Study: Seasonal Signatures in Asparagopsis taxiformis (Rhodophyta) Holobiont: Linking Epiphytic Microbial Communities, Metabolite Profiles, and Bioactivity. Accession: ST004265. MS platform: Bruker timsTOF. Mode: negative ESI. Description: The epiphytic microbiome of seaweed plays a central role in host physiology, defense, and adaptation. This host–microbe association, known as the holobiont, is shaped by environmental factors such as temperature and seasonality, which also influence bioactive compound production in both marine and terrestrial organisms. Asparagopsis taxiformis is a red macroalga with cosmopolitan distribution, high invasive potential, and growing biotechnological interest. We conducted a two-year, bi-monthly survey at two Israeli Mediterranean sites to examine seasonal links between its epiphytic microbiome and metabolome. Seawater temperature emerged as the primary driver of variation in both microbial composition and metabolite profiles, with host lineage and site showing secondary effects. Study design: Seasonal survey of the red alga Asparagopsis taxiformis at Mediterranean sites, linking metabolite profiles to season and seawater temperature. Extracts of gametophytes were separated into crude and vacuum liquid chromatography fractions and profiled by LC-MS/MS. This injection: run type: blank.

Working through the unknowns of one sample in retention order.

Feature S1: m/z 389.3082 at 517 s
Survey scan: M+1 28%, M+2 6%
329.285 [1000] <C23H37O->
328.185 [559]
Identity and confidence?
Best ion formula, uncertain: C25H41O3-. A better scan would help confirm this.

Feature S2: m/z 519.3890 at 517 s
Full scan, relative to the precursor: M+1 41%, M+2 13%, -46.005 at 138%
474.389 [352]
473.386 [1000] <C27H53O6->
126.904 [218]
Best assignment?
Best ion formula, uncertain: C28H55O8-. A better scan would help confirm this.

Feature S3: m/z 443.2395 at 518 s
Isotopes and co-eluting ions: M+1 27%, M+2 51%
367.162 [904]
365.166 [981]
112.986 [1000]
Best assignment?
Best ion formula, uncertain: C24H40ClO3S-. Another ion of the same compound would help confirm this. Much of the strong signal is not assigned to this ion.

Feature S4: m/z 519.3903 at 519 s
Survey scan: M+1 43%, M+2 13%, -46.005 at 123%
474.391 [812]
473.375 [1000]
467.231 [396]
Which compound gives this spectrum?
Best ion formula, uncertain: C28H55O8-. Much of the strong signal is not assigned to this ion.

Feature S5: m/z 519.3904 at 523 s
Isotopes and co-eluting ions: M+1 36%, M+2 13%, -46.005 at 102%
474.388 [625]
473.383 [1000] <C27H53O6->
Which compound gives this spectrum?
Best ion formula, uncertain: C28H55O8-.

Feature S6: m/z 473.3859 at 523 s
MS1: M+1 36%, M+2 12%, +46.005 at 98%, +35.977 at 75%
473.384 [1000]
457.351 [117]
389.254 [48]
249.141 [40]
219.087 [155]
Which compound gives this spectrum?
Best ion formula, uncertain: C27H53O6-. Another ion of the same compound would help confirm this.

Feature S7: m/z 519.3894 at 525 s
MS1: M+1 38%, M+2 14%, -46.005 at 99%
474.389 [180]
473.384 [1000] <C27H53O6->
467.221 [223]
Best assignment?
The ion is C28H55O8-. A better scan would help confirm this.

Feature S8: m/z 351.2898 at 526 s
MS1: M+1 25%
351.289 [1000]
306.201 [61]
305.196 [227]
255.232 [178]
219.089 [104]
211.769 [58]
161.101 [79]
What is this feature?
The ion is C22H39O3-. A better scan would help confirm this.

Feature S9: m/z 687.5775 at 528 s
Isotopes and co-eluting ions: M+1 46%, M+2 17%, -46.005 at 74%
642.579 [500]
641.571 [1000] <C39H77O6->
341.033 [594]
Annotation?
Best ion formula, uncertain: C40H79O8-. A better scan would help confirm this.

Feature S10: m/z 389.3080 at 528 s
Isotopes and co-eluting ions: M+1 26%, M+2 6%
331.282 [417]
329.284 [1000] <C23H37O->
Identity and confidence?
Best ion formula, uncertain: C25H41O3-. A better scan would help confirm this.

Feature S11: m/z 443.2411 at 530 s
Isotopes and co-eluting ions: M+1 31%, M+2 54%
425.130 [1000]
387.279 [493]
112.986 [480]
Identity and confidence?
Best ion formula, uncertain: C20H40ClO8-. Another ion of the same compound would help confirm this. Much of the strong signal is not assigned to this ion.

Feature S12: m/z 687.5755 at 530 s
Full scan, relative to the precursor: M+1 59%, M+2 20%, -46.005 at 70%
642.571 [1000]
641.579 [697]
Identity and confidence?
Likely inorganic or metal-containing ion.

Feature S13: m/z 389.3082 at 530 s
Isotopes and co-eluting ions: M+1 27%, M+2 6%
331.288 [325]
330.286 [446]
329.286 [1000] <C23H37O->
Which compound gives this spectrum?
The ion is C25H41O3-. A better scan would help confirm this.
Structure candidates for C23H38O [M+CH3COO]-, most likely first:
- 3-heptadec-7-enylphenol, CCCCCCCCCC=CCCCCCCc1cccc(O)c1 0.16
- something else 0.84

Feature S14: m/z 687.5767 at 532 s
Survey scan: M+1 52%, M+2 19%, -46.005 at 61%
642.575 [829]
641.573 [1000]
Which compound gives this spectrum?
Likely inorganic or metal-containing ion.

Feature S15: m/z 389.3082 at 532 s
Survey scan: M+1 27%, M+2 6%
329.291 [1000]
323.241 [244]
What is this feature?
The ion is C25H41O3-. A better scan would help confirm this. Much of the strong signal is not assigned to this ion.

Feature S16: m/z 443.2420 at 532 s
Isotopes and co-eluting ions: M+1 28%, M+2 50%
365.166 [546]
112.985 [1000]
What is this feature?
Best ion formula, uncertain: C20H40ClO8-. Another ion of the same compound would help confirm this. Much of the strong signal is not assigned to this ion.

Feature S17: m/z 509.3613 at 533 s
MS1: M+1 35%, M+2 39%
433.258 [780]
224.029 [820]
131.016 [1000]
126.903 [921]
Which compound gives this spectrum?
Best ion formula, uncertain: C27H54ClO6-. Another ion of the same compound would help confirm this.

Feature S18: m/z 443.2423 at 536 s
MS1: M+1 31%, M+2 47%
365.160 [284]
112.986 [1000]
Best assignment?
Best ion formula, uncertain: C20H40ClO8-. Another ion of the same compound would help confirm this. Much of the strong signal is not assigned to this ion.

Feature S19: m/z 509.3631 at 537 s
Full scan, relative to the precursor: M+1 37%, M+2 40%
255.232 [1000] <C16H31O2->
126.905 [98]
Annotation?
Best ion formula, uncertain: C27H54ClO6-. Another ion of the same compound would help confirm this.

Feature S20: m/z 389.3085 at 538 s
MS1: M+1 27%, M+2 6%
331.267 [290]
330.289 [382]
329.286 [1000] <C23H37O->
Annotation?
The ion is C25H41O3-. A better scan would help confirm this.
Structure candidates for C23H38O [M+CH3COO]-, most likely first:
- 3-heptadec-7-enylphenol, CCCCCCCCCC=CCCCCCCc1cccc(O)c1 0.15
- something else 0.85

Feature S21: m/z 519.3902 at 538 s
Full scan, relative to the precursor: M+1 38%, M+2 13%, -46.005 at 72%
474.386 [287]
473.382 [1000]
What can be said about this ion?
The ion is C28H55O8-. A better scan would help confirm this.

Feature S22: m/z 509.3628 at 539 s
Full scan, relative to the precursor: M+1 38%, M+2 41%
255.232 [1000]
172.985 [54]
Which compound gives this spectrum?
Best ion formula, uncertain: C27H54ClO6-. Another ion of the same compound would help confirm this.

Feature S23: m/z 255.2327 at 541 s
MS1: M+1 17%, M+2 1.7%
255.233 [1000] <C16H31O2- (precursor)>
237.223 [8] <C16H29O->
121.861 [7]
Best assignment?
The ion is C16H31O2-. A better scan would help confirm this.

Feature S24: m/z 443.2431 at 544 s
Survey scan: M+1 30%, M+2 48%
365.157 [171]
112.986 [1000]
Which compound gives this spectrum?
The ion is C26H35O6-. A better scan would help confirm this. Much of the strong signal is not assigned to this ion.

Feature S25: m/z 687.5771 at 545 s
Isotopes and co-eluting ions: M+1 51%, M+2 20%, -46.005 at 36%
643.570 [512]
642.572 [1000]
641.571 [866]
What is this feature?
Likely inorganic or metal-containing ion.
